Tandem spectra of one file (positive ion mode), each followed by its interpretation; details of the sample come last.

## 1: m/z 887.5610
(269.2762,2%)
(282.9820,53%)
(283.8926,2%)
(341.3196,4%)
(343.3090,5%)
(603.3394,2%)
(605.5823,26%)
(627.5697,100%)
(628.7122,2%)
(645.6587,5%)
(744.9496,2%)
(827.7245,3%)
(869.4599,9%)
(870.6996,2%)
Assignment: Tentatively the lipid PI 38:4 (C47H83O13P, [M+H]+). This scan alone may not settle the call. Elutes at 61.4 min.

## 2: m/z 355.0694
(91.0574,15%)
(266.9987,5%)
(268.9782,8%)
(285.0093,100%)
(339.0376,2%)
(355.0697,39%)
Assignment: Likely siloxane background ion. Elutes at 61.2 min.

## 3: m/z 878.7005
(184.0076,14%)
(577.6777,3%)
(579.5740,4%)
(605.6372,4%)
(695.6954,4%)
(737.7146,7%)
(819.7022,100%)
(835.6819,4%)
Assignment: Tentative composition C52H97NO7P+. This scan alone may not settle the call. Elutes at 60.2 min.

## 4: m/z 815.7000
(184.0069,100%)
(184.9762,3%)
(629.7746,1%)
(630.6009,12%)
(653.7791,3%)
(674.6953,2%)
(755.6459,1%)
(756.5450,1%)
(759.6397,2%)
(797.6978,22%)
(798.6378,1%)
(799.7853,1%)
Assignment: Tentative composition C47H96N2O6P+. This scan alone may not settle the call. Elutes at 61.1 min.

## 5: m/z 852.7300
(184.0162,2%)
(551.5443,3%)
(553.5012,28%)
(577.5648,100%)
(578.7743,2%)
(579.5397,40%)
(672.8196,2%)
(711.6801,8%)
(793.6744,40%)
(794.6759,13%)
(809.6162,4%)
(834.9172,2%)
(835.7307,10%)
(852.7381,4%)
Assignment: Tentative composition C51H98NO8+. This scan alone may not settle the call. Elutes at 61.8 min.

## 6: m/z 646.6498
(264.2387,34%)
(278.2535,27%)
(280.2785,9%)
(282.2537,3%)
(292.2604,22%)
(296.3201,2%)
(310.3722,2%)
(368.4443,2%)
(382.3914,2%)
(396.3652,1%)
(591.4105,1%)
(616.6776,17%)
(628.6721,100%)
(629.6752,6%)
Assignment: Tentative composition C43H84NO2+. This scan alone may not settle the call. Much of the strong signal is not assigned to this ion. Elutes at 62.0 min.

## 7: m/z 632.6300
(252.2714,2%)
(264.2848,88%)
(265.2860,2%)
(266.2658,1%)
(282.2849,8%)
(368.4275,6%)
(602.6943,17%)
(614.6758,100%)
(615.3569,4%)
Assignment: The ion is C42H82NO2+. This scan alone may not settle the call. Much of the strong signal is not assigned to this ion. Elutes at 60.5 min.

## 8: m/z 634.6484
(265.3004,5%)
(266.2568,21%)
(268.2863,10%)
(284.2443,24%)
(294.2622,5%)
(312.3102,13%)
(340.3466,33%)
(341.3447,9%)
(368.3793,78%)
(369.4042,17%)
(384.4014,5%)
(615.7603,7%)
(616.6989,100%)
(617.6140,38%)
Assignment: The ion is C42H84NO2+. This scan alone may not settle the call. Elutes at 62.1 min.

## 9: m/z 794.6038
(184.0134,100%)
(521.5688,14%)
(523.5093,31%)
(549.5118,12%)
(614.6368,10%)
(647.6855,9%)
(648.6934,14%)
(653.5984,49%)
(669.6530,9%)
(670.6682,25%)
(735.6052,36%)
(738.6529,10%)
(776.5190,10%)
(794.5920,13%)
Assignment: Tentatively the lipid PC 38:3 (C46H86NO8P, [M+H-H2O]+). Elutes at 61.3 min.

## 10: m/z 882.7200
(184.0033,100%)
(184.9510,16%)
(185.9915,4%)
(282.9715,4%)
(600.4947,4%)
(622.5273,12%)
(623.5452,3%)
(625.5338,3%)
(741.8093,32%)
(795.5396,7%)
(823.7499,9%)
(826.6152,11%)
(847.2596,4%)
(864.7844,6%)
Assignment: Tentative composition C52H99NO7P+. Elutes at 60.9 min.

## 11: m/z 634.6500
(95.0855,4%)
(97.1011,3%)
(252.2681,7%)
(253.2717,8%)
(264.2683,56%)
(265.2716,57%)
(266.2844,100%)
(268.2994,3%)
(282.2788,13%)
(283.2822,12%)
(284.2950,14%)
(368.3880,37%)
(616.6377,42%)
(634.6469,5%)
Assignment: The ion is C42H84NO2+. Elutes at 60.8 min.
Chance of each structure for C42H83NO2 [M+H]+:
- N-[(E,2S,3R)-3-hydroxyoctadec-4-en-2-yl]tetracosanamide, CCCCCCCCCCCCCC=CC(O)C(C)NC(=O)CCCCCCCCCCCCCCCCCCCCCCC, p=0.30
- none of these, p=0.70

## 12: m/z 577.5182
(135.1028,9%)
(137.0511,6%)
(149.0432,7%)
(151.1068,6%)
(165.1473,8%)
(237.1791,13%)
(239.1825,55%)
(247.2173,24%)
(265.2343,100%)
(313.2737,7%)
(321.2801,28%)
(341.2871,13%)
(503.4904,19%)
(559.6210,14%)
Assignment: Tentative composition C37H69O4+. Much of the strong signal is not assigned to this ion. Elutes at 60.8 min.

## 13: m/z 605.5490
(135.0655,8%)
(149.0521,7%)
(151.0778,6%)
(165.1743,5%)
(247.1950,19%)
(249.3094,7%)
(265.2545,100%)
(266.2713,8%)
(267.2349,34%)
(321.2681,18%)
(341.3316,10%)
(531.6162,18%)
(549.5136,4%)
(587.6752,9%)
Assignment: Tentative composition C39H73O4+. Elutes at 62.2 min.

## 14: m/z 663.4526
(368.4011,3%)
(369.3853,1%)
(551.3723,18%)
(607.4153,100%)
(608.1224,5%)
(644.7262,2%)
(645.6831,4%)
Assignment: The ion is C42H64O4P+. This scan alone may not settle the call. Much of the strong signal is not assigned to this ion. Elutes at 61.7 min.

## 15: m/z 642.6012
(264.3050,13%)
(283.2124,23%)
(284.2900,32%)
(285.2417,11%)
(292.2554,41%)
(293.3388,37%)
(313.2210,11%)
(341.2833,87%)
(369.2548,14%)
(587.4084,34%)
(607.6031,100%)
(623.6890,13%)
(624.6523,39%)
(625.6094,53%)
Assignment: Tentative composition C39H80NO5+. Much of the strong signal is not assigned to this ion. Elutes at 60.4 min.

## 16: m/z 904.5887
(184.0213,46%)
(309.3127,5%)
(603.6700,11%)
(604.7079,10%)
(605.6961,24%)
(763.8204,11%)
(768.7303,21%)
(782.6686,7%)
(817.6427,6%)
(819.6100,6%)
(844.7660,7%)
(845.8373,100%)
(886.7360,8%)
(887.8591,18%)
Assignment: Tentative composition C47H87NO13P+. Much of the strong signal is not assigned to this ion. Elutes at 61.7 min.

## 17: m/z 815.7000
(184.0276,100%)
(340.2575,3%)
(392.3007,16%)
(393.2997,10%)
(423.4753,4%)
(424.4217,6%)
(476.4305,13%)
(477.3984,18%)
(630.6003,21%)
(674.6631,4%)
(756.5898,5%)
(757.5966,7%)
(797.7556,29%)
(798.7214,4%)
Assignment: Tentative composition C47H96N2O6P+. This scan alone may not settle the call. Elutes at 62.2 min.

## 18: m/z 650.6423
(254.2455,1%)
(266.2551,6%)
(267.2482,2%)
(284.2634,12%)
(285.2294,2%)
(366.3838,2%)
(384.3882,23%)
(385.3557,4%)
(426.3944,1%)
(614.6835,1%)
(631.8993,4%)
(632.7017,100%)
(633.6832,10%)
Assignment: Tentative composition C42H84NO3+. Elutes at 60.6 min.

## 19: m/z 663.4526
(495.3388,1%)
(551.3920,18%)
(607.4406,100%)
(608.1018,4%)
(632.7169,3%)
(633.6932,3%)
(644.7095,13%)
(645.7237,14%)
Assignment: The ion is C42H64O4P+. This scan alone may not settle the call. Much of the strong signal is not assigned to this ion. Elutes at 60.7 min.

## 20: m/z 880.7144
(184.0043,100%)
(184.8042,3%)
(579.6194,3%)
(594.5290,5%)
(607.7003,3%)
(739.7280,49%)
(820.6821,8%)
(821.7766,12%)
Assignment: The ion is C52H99NO7P+. This scan alone may not settle the call. Elutes at 61.1 min.

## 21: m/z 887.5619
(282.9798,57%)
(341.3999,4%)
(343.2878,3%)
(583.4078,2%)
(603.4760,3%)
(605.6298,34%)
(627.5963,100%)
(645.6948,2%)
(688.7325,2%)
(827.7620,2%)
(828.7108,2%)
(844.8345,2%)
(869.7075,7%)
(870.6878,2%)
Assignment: Probably PI 38:4, C47H83O13P, as [M+H]+. This scan alone may not settle the call. Elutes at 60.3 min.

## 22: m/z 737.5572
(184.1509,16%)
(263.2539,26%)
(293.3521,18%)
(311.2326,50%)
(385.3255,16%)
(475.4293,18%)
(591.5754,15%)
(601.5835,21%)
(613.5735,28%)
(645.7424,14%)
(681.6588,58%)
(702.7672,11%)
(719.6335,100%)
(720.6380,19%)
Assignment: Tentative composition C42H78N2O6P+. This scan alone may not settle the call. Much of the strong signal is not assigned to this ion. Elutes at 61.5 min.

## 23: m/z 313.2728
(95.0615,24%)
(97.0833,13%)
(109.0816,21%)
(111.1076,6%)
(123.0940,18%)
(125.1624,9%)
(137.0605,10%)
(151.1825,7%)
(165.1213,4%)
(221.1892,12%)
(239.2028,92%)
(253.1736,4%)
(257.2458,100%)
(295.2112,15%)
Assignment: Tentative composition C19H37O3+. Elutes at 60.2 min.

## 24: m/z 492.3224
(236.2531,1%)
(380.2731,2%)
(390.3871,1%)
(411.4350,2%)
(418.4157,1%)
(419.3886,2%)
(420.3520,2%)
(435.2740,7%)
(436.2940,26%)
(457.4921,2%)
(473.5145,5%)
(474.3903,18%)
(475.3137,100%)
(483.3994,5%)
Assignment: Tentative composition C28H47NO4P+. Another ion of the same compound would help confirm this. Much of the strong signal is not assigned to this ion. Elutes at 61.4 min.

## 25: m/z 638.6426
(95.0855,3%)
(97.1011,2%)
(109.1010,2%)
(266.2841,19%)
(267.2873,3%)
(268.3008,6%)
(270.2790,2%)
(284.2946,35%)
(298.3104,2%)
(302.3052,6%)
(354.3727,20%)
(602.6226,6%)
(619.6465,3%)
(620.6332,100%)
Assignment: Neutral losses: H2O to 620.6332. Probably Cer 41:0;O2, C41H83NO3, as [M+H]+. Elutes at 60.6 min.

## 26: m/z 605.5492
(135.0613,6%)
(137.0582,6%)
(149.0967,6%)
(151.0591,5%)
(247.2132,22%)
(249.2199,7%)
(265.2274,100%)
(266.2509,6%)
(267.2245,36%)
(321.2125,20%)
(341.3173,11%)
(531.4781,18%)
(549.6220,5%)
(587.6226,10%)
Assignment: The ion is C39H73O4+. This scan alone may not settle the call. Much of the strong signal is not assigned to this ion. Elutes at 61.0 min.

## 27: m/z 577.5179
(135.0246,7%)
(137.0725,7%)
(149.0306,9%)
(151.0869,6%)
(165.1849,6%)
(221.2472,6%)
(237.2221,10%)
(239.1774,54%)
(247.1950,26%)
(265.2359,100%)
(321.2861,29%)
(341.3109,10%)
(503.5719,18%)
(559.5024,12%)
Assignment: The ion is C37H69O4+. This scan alone may not settle the call. Elutes at 61.9 min.

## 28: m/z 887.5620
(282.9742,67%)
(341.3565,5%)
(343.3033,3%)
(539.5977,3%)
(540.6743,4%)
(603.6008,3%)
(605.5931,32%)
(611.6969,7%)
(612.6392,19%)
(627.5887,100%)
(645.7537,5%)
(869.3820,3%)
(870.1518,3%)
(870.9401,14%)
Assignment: Tentative composition C47H84O13P+. This scan alone may not settle the call. Elutes at 62.4 min.

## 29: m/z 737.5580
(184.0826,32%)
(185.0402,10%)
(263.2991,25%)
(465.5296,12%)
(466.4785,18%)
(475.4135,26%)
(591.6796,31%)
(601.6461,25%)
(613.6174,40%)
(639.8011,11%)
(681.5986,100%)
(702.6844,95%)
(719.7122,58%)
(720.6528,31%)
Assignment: Tentative composition C42H78N2O6P+. This scan alone may not settle the call. Much of the strong signal is not assigned to this ion. Elutes at 60.5 min.

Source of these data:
Species: Homo sapiens
Acquired on: LTQ Orbitrap Velos
Preparation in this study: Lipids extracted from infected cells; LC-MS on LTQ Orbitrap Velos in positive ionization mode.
Treatment: mock infection
Strain: 2B4
Dose: MOI 5
Method: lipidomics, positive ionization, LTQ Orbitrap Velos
Material: cells
Time: 48 h post-infection
Data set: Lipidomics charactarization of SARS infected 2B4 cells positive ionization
